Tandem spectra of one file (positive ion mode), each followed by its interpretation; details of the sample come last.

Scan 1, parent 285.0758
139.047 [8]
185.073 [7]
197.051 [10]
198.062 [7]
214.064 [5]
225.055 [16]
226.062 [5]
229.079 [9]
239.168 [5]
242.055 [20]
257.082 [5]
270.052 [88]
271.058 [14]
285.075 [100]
Precursor loses C2H4O2 to 225.055. Assigned ions: 257.082 C15H13O4+, 225.055 C14H9O3+. Likely formula C16H12O5 ([M+H]+, ion C16H13O5+). Estimated probability 0.85. Retention time: 3.9 min.

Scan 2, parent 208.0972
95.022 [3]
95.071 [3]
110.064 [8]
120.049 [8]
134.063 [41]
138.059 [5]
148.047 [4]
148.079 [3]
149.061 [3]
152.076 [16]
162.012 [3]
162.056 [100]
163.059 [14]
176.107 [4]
Precursor loses C2H6O to 162.056. Tentative composition C11H14NO3+. This ion alone may not settle the call. Estimated probability 0.59. Retention time: 3.9 min.

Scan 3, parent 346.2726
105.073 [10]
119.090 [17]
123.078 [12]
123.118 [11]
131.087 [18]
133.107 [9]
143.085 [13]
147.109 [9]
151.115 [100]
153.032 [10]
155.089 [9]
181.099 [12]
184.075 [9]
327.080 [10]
Main product ions: 143.085 C11H11+, 131.087 C10H11+, 123.118 C9H15+. Tentative composition C22H36NO2+. Some main peaks are unassigned, so the spectrum may be mixed. Retention time: 7.1 min.

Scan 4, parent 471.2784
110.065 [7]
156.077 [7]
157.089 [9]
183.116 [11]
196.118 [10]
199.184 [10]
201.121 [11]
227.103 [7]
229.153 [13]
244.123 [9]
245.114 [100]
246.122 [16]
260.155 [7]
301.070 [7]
Tentative composition C22H39N4O7+. A better scan would help confirm this. Estimated probability 0.62. Retention time: 2.7 min.

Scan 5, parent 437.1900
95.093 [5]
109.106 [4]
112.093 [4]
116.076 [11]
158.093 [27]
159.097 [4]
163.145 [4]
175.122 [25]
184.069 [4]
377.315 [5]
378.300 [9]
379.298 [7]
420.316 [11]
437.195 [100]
Tentative composition C24H30NaO6+. A better scan would help confirm this. Retention time: 5.4 min.

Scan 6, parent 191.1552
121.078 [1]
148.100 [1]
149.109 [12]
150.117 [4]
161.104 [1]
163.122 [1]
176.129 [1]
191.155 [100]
Precursor loses C3H6 to 149.109. Candidate ion formulas, none certain: C12H19N2+, score 0.46. Retention time: 2.3 min.

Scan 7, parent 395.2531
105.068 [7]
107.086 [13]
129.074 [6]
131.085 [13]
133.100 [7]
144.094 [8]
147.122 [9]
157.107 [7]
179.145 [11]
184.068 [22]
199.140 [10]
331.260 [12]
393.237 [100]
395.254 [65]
Tentative composition C24H36NaO3+. This ion alone may not settle the call. Retention time: 7.2 min.

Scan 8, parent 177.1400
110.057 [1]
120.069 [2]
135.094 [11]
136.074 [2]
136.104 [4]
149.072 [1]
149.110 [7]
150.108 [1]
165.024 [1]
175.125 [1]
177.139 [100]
Precursor loses C2H4 to 149.110, C3H6 to 135.094. Retention time: 1.1 min.

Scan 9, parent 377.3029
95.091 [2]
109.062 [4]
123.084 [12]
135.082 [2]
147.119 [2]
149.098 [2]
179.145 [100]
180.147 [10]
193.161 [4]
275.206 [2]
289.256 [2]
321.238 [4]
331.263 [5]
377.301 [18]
Tentative composition C24H41O3+. A better scan would help confirm this. Estimated probability 0.84. Retention time: 7.6 min.

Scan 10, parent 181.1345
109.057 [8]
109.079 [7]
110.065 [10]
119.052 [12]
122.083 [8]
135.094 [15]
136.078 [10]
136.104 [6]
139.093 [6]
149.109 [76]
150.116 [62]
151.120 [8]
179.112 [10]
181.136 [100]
Precursor loses CH4O to 149.109, C2H7N to 136.078, C2H6O to 135.094. Candidate ion formulas, none certain: C10H17N2O+, score 0.23. Retention time: 0.8 min.

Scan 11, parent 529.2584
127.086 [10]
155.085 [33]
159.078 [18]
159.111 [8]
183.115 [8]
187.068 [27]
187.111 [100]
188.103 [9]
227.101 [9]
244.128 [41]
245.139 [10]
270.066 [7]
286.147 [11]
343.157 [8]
Likely formula C22H36N6O9 ([M+H]+, ion C22H37N6O9+). Estimated probability 0.89. Retention time: 1.2 min.
Possible structures for C22H36N6O9 [M+H]+ (probability): CC(NC(=O)C1CCCN1C(=O)CNC(=O)C(NC(=O)C(CCC(=O)O)NC(=O)CN)C(C)C)C(=O)O (in silico) 0.14; none of these 0.86

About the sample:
Source given for the study: animalia
Acquired on: maXis
Preparation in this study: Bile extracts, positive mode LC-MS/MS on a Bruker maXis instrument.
Material: bile
Method: positive mode LC-MS/MS, maXis
Dataset: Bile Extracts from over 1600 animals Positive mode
